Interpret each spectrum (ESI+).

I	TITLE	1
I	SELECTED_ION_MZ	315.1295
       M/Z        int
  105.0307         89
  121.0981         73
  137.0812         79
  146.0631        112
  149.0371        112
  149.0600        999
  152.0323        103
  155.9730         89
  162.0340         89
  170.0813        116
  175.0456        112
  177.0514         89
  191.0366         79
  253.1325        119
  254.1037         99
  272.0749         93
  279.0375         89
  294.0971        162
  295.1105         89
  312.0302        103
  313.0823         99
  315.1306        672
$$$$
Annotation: Candidate ion formulas, none certain: C12H19N4O6+ 0.17. Retention time: 2.2 min.

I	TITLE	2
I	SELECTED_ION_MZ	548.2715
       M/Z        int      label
   97.0321         54
  119.0858         60   C9H11+
  121.1018         47   C9H13+
  145.1018         51  C11H13+
  159.1177         63  C12H15+
  161.0952         98 C11H13O+
  185.0963         49 C13H13O+
  189.0979         61
  199.1086         55
  201.1249         50
  203.1054         83 C13H15O2+
  247.1326        999 C15H19O3+
  248.1363        116
  265.1439        321 C15H21O4+
  266.1529        119 C18H20NO+
  387.2076         77
  391.1788        136 C14H31O12+
  392.1820         59
  409.1844        402
  410.1921         86
  467.1827        141
  513.2241         48
$$$$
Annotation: Ion formula probably C25H42NO12+. Estimated probability 0.60. Retention time: 2.4 min.

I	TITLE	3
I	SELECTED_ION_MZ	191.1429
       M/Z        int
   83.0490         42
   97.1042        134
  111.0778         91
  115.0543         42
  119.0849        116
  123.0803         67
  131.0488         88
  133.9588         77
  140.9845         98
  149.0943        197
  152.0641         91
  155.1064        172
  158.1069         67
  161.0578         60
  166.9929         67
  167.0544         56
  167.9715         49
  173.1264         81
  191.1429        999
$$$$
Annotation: Ion formula probably C13H19O+. Retention time: 2.6 min.

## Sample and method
Species: Citrus sinensis
Acquired on: maXis 4G
Preparation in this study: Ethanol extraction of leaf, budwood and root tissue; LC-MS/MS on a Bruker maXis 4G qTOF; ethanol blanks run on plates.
This injection: genotype: rootstock Swingle; extract: ethanol; health: Sick; material: Leaf; disease rating: 3; setting: orchard grove; strain: Hamlin scion
Dataset: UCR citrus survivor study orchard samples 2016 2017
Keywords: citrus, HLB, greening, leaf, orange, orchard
